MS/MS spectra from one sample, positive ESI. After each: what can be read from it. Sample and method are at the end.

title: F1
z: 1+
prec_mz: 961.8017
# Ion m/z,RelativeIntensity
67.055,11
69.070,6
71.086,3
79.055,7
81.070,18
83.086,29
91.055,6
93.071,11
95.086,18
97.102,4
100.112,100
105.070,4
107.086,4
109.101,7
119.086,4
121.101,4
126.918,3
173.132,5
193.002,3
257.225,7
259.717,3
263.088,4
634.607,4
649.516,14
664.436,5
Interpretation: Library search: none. No formula scored well. Fragments with one fitting formula: 173.132 C13H17+, 109.101 C8H13+, 100.112 C6H14N+, 95.086 C7H11+, 91.055 C7H7+, 83.086 C6H11+, 81.070 C6H9+, 79.055 C6H7+, 69.070 C5H9+, 67.055 C5H7+. Eluted at 17.9 min.

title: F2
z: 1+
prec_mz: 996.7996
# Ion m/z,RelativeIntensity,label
69.071,11,C5H9+
79.055,30,C6H7+
81.070,41,C6H9+
83.086,10,C6H11+
91.055,41,C7H7+
93.070,33,C7H9+
95.086,29,C7H11+
105.070,25,C8H9+
107.086,17,C8H11+
109.101,14,C8H13+
116.968,88,
117.070,14,C9H9+
119.086,19,C9H11+
121.101,15,C9H13+
129.070,9,C10H9+
131.086,20,C10H11+
133.101,15,C10H13+
145.101,12,C11H13+
147.116,9,C11H15+
159.116,8,C12H15+
184.074,8,
195.036,100,
647.505,8,C43H67O4+
649.520,15,C43H69O4+
651.534,49,
652.537,11,
675.537,11,C45H71O4+
996.798,10,C65H106NO6+ precursor
Interpretation: Composition C65H106NO6+; not identified further. Likely class: Glycerolipids. Eluted at 17.9 min.

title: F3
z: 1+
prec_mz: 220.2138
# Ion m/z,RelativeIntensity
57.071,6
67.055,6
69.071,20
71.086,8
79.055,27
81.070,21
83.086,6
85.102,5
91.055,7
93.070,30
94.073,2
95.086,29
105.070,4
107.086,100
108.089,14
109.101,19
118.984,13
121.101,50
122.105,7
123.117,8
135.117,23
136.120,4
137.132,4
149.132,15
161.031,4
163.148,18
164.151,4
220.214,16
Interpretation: Composition C16H27+; not identified further. What was isolated is the M+1 isotope of that ion. Eluted at 19.1 min.

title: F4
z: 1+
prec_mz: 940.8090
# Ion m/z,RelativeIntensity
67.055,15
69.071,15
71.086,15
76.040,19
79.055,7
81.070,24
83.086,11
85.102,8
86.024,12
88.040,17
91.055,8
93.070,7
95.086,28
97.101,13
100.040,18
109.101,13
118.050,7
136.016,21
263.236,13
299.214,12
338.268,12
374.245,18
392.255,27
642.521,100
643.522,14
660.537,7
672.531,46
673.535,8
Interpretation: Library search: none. No formula scored well. Fragments with one fitting formula: 118.050 C4H8NO3+, 109.101 C8H13+, 100.040 C4H6NO2+, 97.101 C7H13+, 95.086 C7H11+, 93.070 C7H9+, 91.055 C7H7+, 88.040 C3H6NO2+, 86.024 C3H4NO2+, 85.102 C6H13+, 83.086 C6H11+, 81.070 C6H9+, 79.055 C6H7+, 76.040 C2H6NO2+, 71.086 C5H11+, 69.071 C5H9+. Eluted at 19.3 min.

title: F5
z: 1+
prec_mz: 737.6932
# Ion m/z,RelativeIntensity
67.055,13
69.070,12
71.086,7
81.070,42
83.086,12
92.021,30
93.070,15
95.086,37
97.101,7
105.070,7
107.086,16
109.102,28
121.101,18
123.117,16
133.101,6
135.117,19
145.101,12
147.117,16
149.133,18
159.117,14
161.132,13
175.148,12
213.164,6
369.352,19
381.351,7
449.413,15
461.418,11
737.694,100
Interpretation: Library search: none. No formula scored well. Fragments with one fitting formula: 159.117 C12H15+, 149.133 C11H17+, 145.101 C11H13+, 135.117 C10H15+, 133.101 C10H13+, 123.117 C9H15+, 121.101 C9H13+, 109.102 C8H13+, 107.086 C8H11+, 105.070 C8H9+, 97.101 C7H13+, 95.086 C7H11+, 93.070 C7H9+, 83.086 C6H11+, 81.070 C6H9+, 71.086 C5H11+, 69.070 C5H9+, 67.055 C5H7+. Eluted at 19.5 min.

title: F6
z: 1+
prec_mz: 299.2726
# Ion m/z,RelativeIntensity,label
57.071,15,C4H9+
67.055,15,C5H7+
69.071,9,C5H9+
81.070,30,C6H9+
83.086,6,C6H11+
93.070,17,C7H9+
95.086,22,C7H11+
106.065,70,
107.086,14,C8H11+
109.101,16,C8H13+
119.086,7,C9H11+
121.101,8,C9H13+
123.117,9,C9H15+
135.117,21,C10H15+
147.116,10,C11H15+
149.132,9,C11H17+
159.117,7,C12H15+
163.148,7,C12H19+
175.149,7,C13H19+
189.164,17,C14H21+
201.163,7,
203.180,17,C15H23+ loss of C7H12
229.196,9,C17H25+ loss of C5H10
238.999,15,
243.211,7,C18H27+ loss of C4H8
259.065,28,
282.133,8,
299.274,100,C22H35+ precursor
Interpretation: Composition C22H35+; not identified further. Eluted at 19.5 min.

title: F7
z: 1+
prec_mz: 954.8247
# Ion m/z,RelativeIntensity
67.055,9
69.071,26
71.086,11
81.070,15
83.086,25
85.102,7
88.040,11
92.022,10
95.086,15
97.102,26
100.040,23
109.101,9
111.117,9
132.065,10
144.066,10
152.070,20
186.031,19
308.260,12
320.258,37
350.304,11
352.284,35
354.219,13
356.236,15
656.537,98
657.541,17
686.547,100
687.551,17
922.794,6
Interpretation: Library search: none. No formula scored well. Fragments with one fitting formula: 144.066 C6H10NO3+, 132.065 C5H10NO3+, 111.117 C8H15+, 109.101 C8H13+, 100.040 C4H6NO2+, 97.102 C7H13+, 95.086 C7H11+, 88.040 C3H6NO2+, 85.102 C6H13+, 83.086 C6H11+, 81.070 C6H9+, 69.071 C5H9+, 67.055 C5H7+. Eluted at 19.7 min.

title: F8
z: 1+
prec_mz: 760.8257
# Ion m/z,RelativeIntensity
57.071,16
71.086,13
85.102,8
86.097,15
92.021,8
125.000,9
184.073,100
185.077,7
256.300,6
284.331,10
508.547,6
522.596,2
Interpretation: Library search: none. No formula scored well. Fragments with one fitting formula: 86.097 C5H12N+, 85.102 C6H13+, 71.086 C5H11+. Eluted at 20.2 min.

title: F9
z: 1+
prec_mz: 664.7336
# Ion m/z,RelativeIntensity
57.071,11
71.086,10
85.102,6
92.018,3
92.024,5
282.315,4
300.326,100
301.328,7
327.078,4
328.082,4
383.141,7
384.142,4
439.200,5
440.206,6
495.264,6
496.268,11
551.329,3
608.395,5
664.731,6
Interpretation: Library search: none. No formula scored well. Fragments with one fitting formula: 92.024 C4H2N3+, 85.102 C6H13+, 71.086 C5H11+. Eluted at 20.3 min.

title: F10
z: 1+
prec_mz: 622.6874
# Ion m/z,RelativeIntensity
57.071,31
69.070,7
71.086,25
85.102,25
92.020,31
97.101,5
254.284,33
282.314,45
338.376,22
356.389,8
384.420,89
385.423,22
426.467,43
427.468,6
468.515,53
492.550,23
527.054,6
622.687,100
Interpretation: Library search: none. No formula scored well. Fragments with one fitting formula: 97.101 C7H13+, 85.102 C6H13+, 71.086 C5H11+, 69.070 C5H9+. Eluted at 20.4 min.

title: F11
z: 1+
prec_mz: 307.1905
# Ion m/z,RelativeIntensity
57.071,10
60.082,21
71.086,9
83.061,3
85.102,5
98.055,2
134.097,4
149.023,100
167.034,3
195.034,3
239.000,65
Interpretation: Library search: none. No formula scored well. Fragments with one fitting formula: 85.102 C6H13+, 71.086 C5H11+. Eluted at 20.7 min.

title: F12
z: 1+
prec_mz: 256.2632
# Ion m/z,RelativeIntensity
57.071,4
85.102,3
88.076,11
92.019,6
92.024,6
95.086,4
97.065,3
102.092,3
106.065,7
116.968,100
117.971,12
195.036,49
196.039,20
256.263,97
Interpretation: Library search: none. No formula scored well. Fragments with one fitting formula: 88.076 C4H10NO+. Eluted at 21.2 min.

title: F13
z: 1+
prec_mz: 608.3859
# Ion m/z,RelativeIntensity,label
58.066,6,
87.044,7,C4H7O2+
89.060,100,C4H9O2+
113.148,6,
128.954,8,
133.086,42,C6H13O3+
167.060,6,
217.019,60,C4H9O10+
279.985,7,
363.424,6,
393.036,13,
413.265,24,
414.269,11,
530.872,8,
591.359,15,C26H55O14+ loss of NH3
608.385,27,C26H58NO14+ precursor
Interpretation: [M+NH4]+ of C26H54O14; probably HO-PEG13-OH, OCCOCCOCCOCCOCCOCCOCCOCCOCCOCCOCCOCCOCCO or a near isomer. Likely class: Organooxygen compounds. Eluted at 21.5 min.
Chance of each structure for C26H54O14 [M+NH4]+: HO-PEG13-OH, OCCOCCOCCOCCOCCOCCOCCOCCOCCOCCOCCOCCOCCO, p=0.36; not listed, p=0.64

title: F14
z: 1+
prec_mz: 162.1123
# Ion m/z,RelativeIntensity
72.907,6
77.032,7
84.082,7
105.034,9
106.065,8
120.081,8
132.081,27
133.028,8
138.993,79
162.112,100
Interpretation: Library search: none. No formula scored well. Fragments with one fitting formula: 84.082 C5H10N+. Eluted at 23.5 min.

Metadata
Sample origin: Homo sapiens
Instrument: Q-Exactive MS
Study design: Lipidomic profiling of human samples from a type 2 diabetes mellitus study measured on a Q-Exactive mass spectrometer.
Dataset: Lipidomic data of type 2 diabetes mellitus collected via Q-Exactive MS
